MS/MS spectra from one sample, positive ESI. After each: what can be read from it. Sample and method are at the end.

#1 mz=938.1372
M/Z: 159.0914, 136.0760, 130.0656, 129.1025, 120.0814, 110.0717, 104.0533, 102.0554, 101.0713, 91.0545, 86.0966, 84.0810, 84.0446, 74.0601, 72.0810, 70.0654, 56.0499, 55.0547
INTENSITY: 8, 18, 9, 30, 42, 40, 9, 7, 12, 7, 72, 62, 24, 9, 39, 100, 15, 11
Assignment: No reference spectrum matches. No formula scored well. Fragments with one fitting formula: 130.0656 C9H8N+, 120.0814 C8H10N+, 102.0554 C4H8NO2+, 101.0713 C4H9N2O+, 91.0545 C7H7+, 86.0966 C5H12N+, 84.0810 C5H10N+, 84.0446 C4H6NO+, 74.0601 C3H8NO+, 72.0810 C4H10N+, 70.0654 C4H8N+, 56.0499 C3H6N+, 55.0547 C4H7+. Possible markers: 120.0814 (phenylalanine immonium), 86.0966 (leucine or isoleucine immonium), 84.0810 (lysine or pipecolate immonium). Retention time: 5.2 min.

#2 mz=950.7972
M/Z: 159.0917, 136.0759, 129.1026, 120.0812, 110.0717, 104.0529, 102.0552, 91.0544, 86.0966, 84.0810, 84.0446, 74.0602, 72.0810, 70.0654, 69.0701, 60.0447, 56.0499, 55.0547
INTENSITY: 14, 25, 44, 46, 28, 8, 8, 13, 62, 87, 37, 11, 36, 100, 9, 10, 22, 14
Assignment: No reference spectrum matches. No formula scored well. Fragments with one fitting formula: 159.0917 C10H11N2+, 120.0812 C8H10N+, 102.0552 C4H8NO2+, 91.0544 C7H7+, 86.0966 C5H12N+, 84.0810 C5H10N+, 84.0446 C4H6NO+, 74.0602 C3H8NO+, 72.0810 C4H10N+, 70.0654 C4H8N+, 69.0701 C5H9+, 60.0447 C2H6NO+, 56.0499 C3H6N+, 55.0547 C4H7+. Possible markers: 120.0812 (phenylalanine immonium), 86.0966 (leucine or isoleucine immonium), 84.0810 (lysine or pipecolate immonium). Retention time: 5.2 min.

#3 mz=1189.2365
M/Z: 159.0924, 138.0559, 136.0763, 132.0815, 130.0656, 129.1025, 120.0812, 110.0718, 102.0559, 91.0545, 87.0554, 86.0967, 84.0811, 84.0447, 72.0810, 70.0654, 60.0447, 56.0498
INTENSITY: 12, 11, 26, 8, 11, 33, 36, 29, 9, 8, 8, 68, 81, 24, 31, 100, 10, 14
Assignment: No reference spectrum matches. No formula scored well. Fragments with one fitting formula: 138.0559 C7H8NO2+, 132.0815 C9H10N+, 130.0656 C9H8N+, 120.0812 C8H10N+, 102.0559 C4H8NO2+, 91.0545 C7H7+, 87.0554 C3H7N2O+, 86.0967 C5H12N+, 84.0811 C5H10N+, 84.0447 C4H6NO+, 72.0810 C4H10N+, 70.0654 C4H8N+, 60.0447 C2H6NO+, 56.0498 C3H6N+. Possible markers: 120.0812 (phenylalanine immonium), 86.0967 (leucine or isoleucine immonium), 84.0811 (lysine or pipecolate immonium). Retention time: 5.3 min.

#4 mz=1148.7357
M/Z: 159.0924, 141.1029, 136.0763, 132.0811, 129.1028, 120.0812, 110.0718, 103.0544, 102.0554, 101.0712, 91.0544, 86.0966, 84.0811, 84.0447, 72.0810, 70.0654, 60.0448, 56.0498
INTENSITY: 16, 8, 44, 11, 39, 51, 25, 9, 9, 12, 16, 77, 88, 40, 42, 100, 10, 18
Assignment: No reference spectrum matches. No formula scored well. Fragments with one fitting formula: 132.0811 C9H10N+, 120.0812 C8H10N+, 103.0544 C8H7+, 102.0554 C4H8NO2+, 101.0712 C4H9N2O+, 91.0544 C7H7+, 86.0966 C5H12N+, 84.0811 C5H10N+, 84.0447 C4H6NO+, 72.0810 C4H10N+, 70.0654 C4H8N+, 60.0448 C2H6NO+, 56.0498 C3H6N+. Possible markers: 120.0812 (phenylalanine immonium), 91.0544 (benzyl or tropylium), 86.0966 (leucine or isoleucine immonium). Retention time: 5.3 min.

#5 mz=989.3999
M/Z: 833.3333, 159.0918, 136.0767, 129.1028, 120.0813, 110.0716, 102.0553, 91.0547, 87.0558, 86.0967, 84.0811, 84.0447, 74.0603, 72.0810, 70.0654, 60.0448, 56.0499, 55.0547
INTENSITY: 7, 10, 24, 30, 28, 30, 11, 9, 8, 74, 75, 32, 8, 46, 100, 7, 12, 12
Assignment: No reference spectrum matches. No formula scored well. Fragments with one fitting formula: 159.0918 C10H11N2+, 136.0767 C8H10NO+, 120.0813 C8H10N+, 102.0553 C4H8NO2+, 91.0547 C7H7+, 87.0558 C3H7N2O+, 86.0967 C5H12N+, 84.0811 C5H10N+, 84.0447 C4H6NO+, 74.0603 C3H8NO+, 72.0810 C4H10N+, 70.0654 C4H8N+, 60.0448 C2H6NO+, 56.0499 C3H6N+, 55.0547 C4H7+. Possible markers: 136.0767 (tyrosine immonium), 120.0813 (phenylalanine immonium), 86.0967 (leucine or isoleucine immonium). Retention time: 5.3 min.

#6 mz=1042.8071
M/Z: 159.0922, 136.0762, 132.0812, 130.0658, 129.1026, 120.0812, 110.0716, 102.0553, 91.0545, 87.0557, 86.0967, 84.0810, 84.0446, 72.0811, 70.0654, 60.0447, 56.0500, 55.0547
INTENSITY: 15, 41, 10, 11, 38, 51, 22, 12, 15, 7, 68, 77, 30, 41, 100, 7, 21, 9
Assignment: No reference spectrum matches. No formula scored well. Fragments with one fitting formula: 159.0922 C10H11N2+, 132.0812 C9H10N+, 130.0658 C9H8N+, 120.0812 C8H10N+, 102.0553 C4H8NO2+, 91.0545 C7H7+, 87.0557 C3H7N2O+, 86.0967 C5H12N+, 84.0810 C5H10N+, 84.0446 C4H6NO+, 72.0811 C4H10N+, 70.0654 C4H8N+, 60.0447 C2H6NO+, 56.0500 C3H6N+, 55.0547 C4H7+. Possible markers: 159.0922 (tryptophan immonium), 120.0812 (phenylalanine immonium), 91.0545 (benzyl or tropylium). Retention time: 5.3 min.

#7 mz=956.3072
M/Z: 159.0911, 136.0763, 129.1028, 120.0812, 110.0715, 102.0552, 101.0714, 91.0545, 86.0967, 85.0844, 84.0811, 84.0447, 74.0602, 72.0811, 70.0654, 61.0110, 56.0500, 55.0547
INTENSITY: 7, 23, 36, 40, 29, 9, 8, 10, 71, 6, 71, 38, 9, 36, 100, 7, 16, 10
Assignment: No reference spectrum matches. No formula scored well. Fragments with one fitting formula: 120.0812 C8H10N+, 102.0552 C4H8NO2+, 101.0714 C4H9N2O+, 91.0545 C7H7+, 86.0967 C5H12N+, 84.0811 C5H10N+, 84.0447 C4H6NO+, 74.0602 C3H8NO+, 72.0811 C4H10N+, 70.0654 C4H8N+, 56.0500 C3H6N+, 55.0547 C4H7+. Possible markers: 120.0812 (phenylalanine immonium), 86.0967 (leucine or isoleucine immonium), 84.0811 (lysine or pipecolate immonium). Retention time: 5.3 min.

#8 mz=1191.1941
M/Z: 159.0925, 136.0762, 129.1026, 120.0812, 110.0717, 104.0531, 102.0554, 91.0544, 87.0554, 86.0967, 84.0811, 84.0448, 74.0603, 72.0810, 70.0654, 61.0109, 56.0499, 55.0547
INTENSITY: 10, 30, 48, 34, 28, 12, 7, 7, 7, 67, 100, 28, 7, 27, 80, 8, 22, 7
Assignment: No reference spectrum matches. No formula scored well. Fragments with one fitting formula: 120.0812 C8H10N+, 102.0554 C4H8NO2+, 91.0544 C7H7+, 87.0554 C3H7N2O+, 86.0967 C5H12N+, 84.0811 C5H10N+, 84.0448 C4H6NO+, 74.0603 C3H8NO+, 72.0810 C4H10N+, 70.0654 C4H8N+, 56.0499 C3H6N+, 55.0547 C4H7+. Possible markers: 120.0812 (phenylalanine immonium), 86.0967 (leucine or isoleucine immonium), 84.0811 (lysine or pipecolate immonium). Retention time: 5.3 min.

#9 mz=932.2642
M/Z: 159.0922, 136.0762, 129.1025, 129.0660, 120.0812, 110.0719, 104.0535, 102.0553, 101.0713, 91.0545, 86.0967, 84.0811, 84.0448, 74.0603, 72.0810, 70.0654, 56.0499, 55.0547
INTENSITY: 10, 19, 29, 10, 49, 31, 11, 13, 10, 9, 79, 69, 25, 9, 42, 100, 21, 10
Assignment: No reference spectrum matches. No formula scored well. Fragments with one fitting formula: 159.0922 C10H11N2+, 129.0660 C5H9N2O2+, 120.0812 C8H10N+, 102.0553 C4H8NO2+, 101.0713 C4H9N2O+, 91.0545 C7H7+, 86.0967 C5H12N+, 84.0811 C5H10N+, 84.0448 C4H6NO+, 74.0603 C3H8NO+, 72.0810 C4H10N+, 70.0654 C4H8N+, 56.0499 C3H6N+, 55.0547 C4H7+. Possible markers: 120.0812 (phenylalanine immonium), 86.0967 (leucine or isoleucine immonium), 84.0811 (lysine or pipecolate immonium). Retention time: 5.3 min.

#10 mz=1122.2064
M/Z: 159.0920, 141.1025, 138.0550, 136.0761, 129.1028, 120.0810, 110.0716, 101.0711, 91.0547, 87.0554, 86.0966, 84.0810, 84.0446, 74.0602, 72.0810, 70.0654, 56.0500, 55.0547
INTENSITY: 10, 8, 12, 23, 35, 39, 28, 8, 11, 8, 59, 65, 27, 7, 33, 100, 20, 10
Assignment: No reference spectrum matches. No formula scored well. Fragments with one fitting formula: 159.0920 C10H11N2+, 120.0810 C8H10N+, 101.0711 C4H9N2O+, 91.0547 C7H7+, 87.0554 C3H7N2O+, 86.0966 C5H12N+, 84.0810 C5H10N+, 84.0446 C4H6NO+, 74.0602 C3H8NO+, 72.0810 C4H10N+, 70.0654 C4H8N+, 56.0500 C3H6N+, 55.0547 C4H7+. Possible markers: 120.0810 (phenylalanine immonium), 86.0966 (leucine or isoleucine immonium), 84.0810 (lysine or pipecolate immonium). Retention time: 5.3 min.

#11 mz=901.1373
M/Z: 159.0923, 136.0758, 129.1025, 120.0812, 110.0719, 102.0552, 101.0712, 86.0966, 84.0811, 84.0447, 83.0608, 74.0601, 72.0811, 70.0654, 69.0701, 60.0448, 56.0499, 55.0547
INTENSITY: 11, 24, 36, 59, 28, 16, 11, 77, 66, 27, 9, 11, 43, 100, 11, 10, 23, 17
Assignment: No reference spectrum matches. No formula scored well. Fragments with one fitting formula: 120.0812 C8H10N+, 102.0552 C4H8NO2+, 101.0712 C4H9N2O+, 86.0966 C5H12N+, 84.0811 C5H10N+, 84.0447 C4H6NO+, 83.0608 C4H7N2+, 74.0601 C3H8NO+, 72.0811 C4H10N+, 70.0654 C4H8N+, 69.0701 C5H9+, 60.0448 C2H6NO+, 56.0499 C3H6N+, 55.0547 C4H7+. Possible markers: 120.0812 (phenylalanine immonium), 86.0966 (leucine or isoleucine immonium), 84.0811 (lysine or pipecolate immonium). Retention time: 5.3 min.

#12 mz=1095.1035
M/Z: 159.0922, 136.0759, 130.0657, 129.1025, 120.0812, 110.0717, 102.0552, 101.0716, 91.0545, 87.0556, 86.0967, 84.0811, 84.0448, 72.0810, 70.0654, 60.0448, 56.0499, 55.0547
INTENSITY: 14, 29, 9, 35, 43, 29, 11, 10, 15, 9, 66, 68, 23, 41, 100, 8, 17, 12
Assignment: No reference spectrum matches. No formula scored well. Fragments with one fitting formula: 159.0922 C10H11N2+, 130.0657 C9H8N+, 120.0812 C8H10N+, 102.0552 C4H8NO2+, 101.0716 C4H9N2O+, 91.0545 C7H7+, 87.0556 C3H7N2O+, 86.0967 C5H12N+, 84.0811 C5H10N+, 84.0448 C4H6NO+, 72.0810 C4H10N+, 70.0654 C4H8N+, 60.0448 C2H6NO+, 56.0499 C3H6N+, 55.0547 C4H7+. Possible markers: 120.0812 (phenylalanine immonium), 86.0967 (leucine or isoleucine immonium), 84.0811 (lysine or pipecolate immonium). Retention time: 5.3 min.

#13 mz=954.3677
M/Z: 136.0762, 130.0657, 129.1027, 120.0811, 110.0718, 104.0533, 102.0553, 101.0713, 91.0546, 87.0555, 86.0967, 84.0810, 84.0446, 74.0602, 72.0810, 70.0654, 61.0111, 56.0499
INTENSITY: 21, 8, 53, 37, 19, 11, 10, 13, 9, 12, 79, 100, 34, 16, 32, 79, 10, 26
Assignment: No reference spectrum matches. No formula scored well. Fragments with one fitting formula: 130.0657 C9H8N+, 120.0811 C8H10N+, 102.0553 C4H8NO2+, 101.0713 C4H9N2O+, 91.0546 C7H7+, 87.0555 C3H7N2O+, 86.0967 C5H12N+, 84.0810 C5H10N+, 84.0446 C4H6NO+, 74.0602 C3H8NO+, 72.0810 C4H10N+, 70.0654 C4H8N+, 56.0499 C3H6N+. Possible markers: 120.0811 (phenylalanine immonium), 86.0967 (leucine or isoleucine immonium), 84.0810 (lysine or pipecolate immonium). Retention time: 5.3 min.

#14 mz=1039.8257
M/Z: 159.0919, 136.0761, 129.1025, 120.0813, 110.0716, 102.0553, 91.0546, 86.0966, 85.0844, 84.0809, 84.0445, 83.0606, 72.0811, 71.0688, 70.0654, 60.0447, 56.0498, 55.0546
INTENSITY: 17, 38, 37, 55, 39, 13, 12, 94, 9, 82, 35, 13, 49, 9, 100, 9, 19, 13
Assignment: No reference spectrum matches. No formula scored well. Fragments with one fitting formula: 159.0919 C10H11N2+, 120.0813 C8H10N+, 102.0553 C4H8NO2+, 91.0546 C7H7+, 86.0966 C5H12N+, 84.0809 C5H10N+, 84.0445 C4H6NO+, 83.0606 C4H7N2+, 72.0811 C4H10N+, 70.0654 C4H8N+, 60.0447 C2H6NO+, 56.0498 C3H6N+, 55.0546 C4H7+. Possible markers: 159.0919 (tryptophan immonium), 120.0813 (phenylalanine immonium), 86.0966 (leucine or isoleucine immonium). Retention time: 5.3 min.

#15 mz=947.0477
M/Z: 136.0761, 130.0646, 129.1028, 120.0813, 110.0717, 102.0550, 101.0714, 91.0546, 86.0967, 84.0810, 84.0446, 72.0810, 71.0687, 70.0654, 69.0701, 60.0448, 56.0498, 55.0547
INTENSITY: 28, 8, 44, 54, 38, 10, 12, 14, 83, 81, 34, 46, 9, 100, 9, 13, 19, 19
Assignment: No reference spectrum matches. No formula scored well. Fragments with one fitting formula: 120.0813 C8H10N+, 102.0550 C4H8NO2+, 101.0714 C4H9N2O+, 91.0546 C7H7+, 86.0967 C5H12N+, 84.0810 C5H10N+, 84.0446 C4H6NO+, 72.0810 C4H10N+, 70.0654 C4H8N+, 69.0701 C5H9+, 60.0448 C2H6NO+, 56.0498 C3H6N+, 55.0547 C4H7+. Possible markers: 120.0813 (phenylalanine immonium), 86.0967 (leucine or isoleucine immonium), 84.0810 (lysine or pipecolate immonium). Retention time: 5.3 min.

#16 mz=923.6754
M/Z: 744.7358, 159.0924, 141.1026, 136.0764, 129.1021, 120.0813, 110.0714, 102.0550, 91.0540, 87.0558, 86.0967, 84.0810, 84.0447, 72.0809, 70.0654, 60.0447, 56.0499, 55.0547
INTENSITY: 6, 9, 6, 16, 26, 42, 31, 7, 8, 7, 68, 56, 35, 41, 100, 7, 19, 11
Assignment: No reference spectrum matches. No formula scored well. Fragments with one fitting formula: 136.0764 C8H10NO+, 120.0813 C8H10N+, 102.0550 C4H8NO2+, 91.0540 C7H7+, 87.0558 C3H7N2O+, 86.0967 C5H12N+, 84.0810 C5H10N+, 84.0447 C4H6NO+, 72.0809 C4H10N+, 70.0654 C4H8N+, 60.0447 C2H6NO+, 56.0499 C3H6N+, 55.0547 C4H7+. Possible markers: 136.0764 (tyrosine immonium), 120.0813 (phenylalanine immonium), 86.0967 (leucine or isoleucine immonium). Retention time: 5.3 min.

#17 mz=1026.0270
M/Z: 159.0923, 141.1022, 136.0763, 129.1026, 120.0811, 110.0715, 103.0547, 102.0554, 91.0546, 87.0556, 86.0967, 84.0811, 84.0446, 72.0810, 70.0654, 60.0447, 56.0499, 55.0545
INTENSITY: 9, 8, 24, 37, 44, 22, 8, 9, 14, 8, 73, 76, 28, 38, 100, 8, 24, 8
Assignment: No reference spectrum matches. No formula scored well. Fragments with one fitting formula: 120.0811 C8H10N+, 103.0547 C8H7+, 102.0554 C4H8NO2+, 91.0546 C7H7+, 87.0556 C3H7N2O+, 86.0967 C5H12N+, 84.0811 C5H10N+, 84.0446 C4H6NO+, 72.0810 C4H10N+, 70.0654 C4H8N+, 60.0447 C2H6NO+, 56.0499 C3H6N+, 55.0545 C4H7+. Possible markers: 120.0811 (phenylalanine immonium), 86.0967 (leucine or isoleucine immonium), 84.0811 (lysine or pipecolate immonium). Retention time: 5.3 min.

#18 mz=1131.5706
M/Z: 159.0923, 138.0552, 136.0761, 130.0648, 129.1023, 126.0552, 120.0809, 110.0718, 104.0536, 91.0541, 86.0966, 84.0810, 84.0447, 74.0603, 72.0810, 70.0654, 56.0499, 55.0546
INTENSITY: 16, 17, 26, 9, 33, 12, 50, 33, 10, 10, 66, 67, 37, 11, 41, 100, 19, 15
annotation: C10H11N2+, C7H8NO2+, C8H10NO+, C9H8N+, C6H13N2O+, C6H8NO2+, C8H10N+, C5H8N3+, -, C7H7+, C5H12N+, C5H10N+, C4H6NO+, C3H8NO+, C4H10N+, C4H8N+, C3H6N+, C4H7+
Assignment: Ion formula probably C63H75N10O10+. Retention time: 5.3 min.

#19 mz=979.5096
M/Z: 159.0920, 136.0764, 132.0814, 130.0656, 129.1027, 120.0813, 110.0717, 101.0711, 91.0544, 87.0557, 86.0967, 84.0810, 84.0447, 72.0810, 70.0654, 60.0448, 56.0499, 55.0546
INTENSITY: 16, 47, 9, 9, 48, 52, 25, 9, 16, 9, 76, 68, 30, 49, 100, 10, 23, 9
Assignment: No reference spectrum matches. No formula scored well. Fragments with one fitting formula: 159.0920 C10H11N2+, 132.0814 C9H10N+, 130.0656 C9H8N+, 120.0813 C8H10N+, 101.0711 C4H9N2O+, 91.0544 C7H7+, 87.0557 C3H7N2O+, 86.0967 C5H12N+, 84.0810 C5H10N+, 84.0447 C4H6NO+, 72.0810 C4H10N+, 70.0654 C4H8N+, 60.0448 C2H6NO+, 56.0499 C3H6N+, 55.0546 C4H7+. Possible markers: 159.0920 (tryptophan immonium), 120.0813 (phenylalanine immonium), 91.0544 (benzyl or tropylium). Retention time: 5.4 min.

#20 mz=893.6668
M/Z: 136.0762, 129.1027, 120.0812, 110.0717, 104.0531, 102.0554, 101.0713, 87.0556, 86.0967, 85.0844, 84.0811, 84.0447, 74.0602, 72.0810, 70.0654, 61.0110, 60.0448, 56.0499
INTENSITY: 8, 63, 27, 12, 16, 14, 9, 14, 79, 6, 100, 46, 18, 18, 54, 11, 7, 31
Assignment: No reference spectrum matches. No formula scored well. Fragments with one fitting formula: 120.0812 C8H10N+, 102.0554 C4H8NO2+, 101.0713 C4H9N2O+, 87.0556 C3H7N2O+, 86.0967 C5H12N+, 84.0811 C5H10N+, 84.0447 C4H6NO+, 74.0602 C3H8NO+, 72.0810 C4H10N+, 70.0654 C4H8N+, 60.0448 C2H6NO+, 56.0499 C3H6N+. Possible markers: 120.0812 (phenylalanine immonium), 86.0967 (leucine or isoleucine immonium), 84.0811 (lysine or pipecolate immonium). Retention time: 5.4 min.

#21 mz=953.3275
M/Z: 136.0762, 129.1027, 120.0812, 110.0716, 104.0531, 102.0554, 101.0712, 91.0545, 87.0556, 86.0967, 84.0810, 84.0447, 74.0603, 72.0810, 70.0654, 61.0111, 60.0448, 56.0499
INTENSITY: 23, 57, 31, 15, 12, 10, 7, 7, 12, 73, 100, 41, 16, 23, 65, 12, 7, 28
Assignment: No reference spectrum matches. No formula scored well. Fragments with one fitting formula: 120.0812 C8H10N+, 102.0554 C4H8NO2+, 101.0712 C4H9N2O+, 91.0545 C7H7+, 87.0556 C3H7N2O+, 86.0967 C5H12N+, 84.0810 C5H10N+, 84.0447 C4H6NO+, 74.0603 C3H8NO+, 72.0810 C4H10N+, 70.0654 C4H8N+, 60.0448 C2H6NO+, 56.0499 C3H6N+. Possible markers: 120.0812 (phenylalanine immonium), 86.0967 (leucine or isoleucine immonium), 84.0810 (lysine or pipecolate immonium). Retention time: 5.4 min.

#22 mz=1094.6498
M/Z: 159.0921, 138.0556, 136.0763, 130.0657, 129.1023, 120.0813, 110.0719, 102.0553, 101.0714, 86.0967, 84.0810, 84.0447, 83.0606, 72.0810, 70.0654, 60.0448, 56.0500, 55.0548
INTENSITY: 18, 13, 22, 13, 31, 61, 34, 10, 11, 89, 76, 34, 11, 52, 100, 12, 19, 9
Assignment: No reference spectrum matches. No formula scored well. Fragments with one fitting formula: 159.0921 C10H11N2+, 130.0657 C9H8N+, 120.0813 C8H10N+, 102.0553 C4H8NO2+, 101.0714 C4H9N2O+, 86.0967 C5H12N+, 84.0810 C5H10N+, 84.0447 C4H6NO+, 83.0606 C4H7N2+, 72.0810 C4H10N+, 70.0654 C4H8N+, 60.0448 C2H6NO+, 56.0500 C3H6N+, 55.0548 C4H7+. Possible markers: 159.0921 (tryptophan immonium), 120.0813 (phenylalanine immonium), 86.0967 (leucine or isoleucine immonium). Retention time: 5.4 min.

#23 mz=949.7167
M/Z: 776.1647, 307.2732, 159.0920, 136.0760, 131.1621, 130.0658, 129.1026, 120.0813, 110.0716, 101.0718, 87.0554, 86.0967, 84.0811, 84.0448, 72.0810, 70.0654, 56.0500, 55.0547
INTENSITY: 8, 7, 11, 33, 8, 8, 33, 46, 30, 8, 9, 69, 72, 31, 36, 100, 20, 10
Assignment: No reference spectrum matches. No formula scored well. Fragments with one fitting formula: 159.0920 C10H11N2+, 130.0658 C9H8N+, 120.0813 C8H10N+, 101.0718 C4H9N2O+, 87.0554 C3H7N2O+, 86.0967 C5H12N+, 84.0811 C5H10N+, 84.0448 C4H6NO+, 72.0810 C4H10N+, 70.0654 C4H8N+, 56.0500 C3H6N+, 55.0547 C4H7+. Possible markers: 120.0813 (phenylalanine immonium), 86.0967 (leucine or isoleucine immonium), 84.0811 (lysine or pipecolate immonium). Retention time: 5.4 min.

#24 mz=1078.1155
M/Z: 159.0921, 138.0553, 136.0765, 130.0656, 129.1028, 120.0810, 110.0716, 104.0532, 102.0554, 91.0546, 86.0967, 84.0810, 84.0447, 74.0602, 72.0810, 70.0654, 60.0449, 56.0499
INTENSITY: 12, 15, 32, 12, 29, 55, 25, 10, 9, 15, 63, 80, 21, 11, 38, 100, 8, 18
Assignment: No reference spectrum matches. No formula scored well. Fragments with one fitting formula: 159.0921 C10H11N2+, 136.0765 C8H10NO+, 130.0656 C9H8N+, 120.0810 C8H10N+, 102.0554 C4H8NO2+, 91.0546 C7H7+, 86.0967 C5H12N+, 84.0810 C5H10N+, 84.0447 C4H6NO+, 74.0602 C3H8NO+, 72.0810 C4H10N+, 70.0654 C4H8N+, 60.0449 C2H6NO+, 56.0499 C3H6N+. Possible markers: 136.0765 (tyrosine immonium), 120.0810 (phenylalanine immonium), 91.0546 (benzyl or tropylium). Retention time: 5.4 min.

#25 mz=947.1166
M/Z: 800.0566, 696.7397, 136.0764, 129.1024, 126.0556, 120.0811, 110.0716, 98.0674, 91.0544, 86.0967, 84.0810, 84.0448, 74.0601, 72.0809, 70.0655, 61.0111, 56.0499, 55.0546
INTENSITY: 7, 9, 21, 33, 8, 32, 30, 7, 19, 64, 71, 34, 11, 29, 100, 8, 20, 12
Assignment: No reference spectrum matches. No formula scored well. Fragments with one fitting formula: 120.0811 C8H10N+, 91.0544 C7H7+, 86.0967 C5H12N+, 84.0810 C5H10N+, 84.0448 C4H6NO+, 74.0601 C3H8NO+, 72.0809 C4H10N+, 70.0655 C4H8N+, 56.0499 C3H6N+, 55.0546 C4H7+. Possible markers: 120.0811 (phenylalanine immonium), 91.0544 (benzyl or tropylium), 86.0967 (leucine or isoleucine immonium). Retention time: 5.4 min.

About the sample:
Sample origin: Mus musculus
MS platform: Q Exactive
Material: feces
Strain: C57BL/6J
Method: Q Exactive
Title: Hyperglycemic Gut Antibiotic Resilience
Accession: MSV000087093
